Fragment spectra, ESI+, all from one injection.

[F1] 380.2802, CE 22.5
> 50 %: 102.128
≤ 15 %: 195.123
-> Ion formula probably C22H38NO4+. RT = 6.1 min

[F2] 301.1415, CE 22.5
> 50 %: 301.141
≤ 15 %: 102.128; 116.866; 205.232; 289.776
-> Composition C16H22NaO4+; not identified further. This ion alone may not settle the call. RT = 6.1 min

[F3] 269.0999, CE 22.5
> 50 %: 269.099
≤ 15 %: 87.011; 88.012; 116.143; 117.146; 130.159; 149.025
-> No confident formula. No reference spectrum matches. RT = 6.1 min

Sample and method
Organism or sample type: Homo sapiens
Acquired on: Thermo Q Exactive Orbitrap
Study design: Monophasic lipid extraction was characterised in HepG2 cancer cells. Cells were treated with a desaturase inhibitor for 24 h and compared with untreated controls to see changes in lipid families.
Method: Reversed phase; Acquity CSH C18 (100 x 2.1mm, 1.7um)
Strain: HepG2
Time: 24 h
Material: HepG2 cells
Treatment: untreated control
Title: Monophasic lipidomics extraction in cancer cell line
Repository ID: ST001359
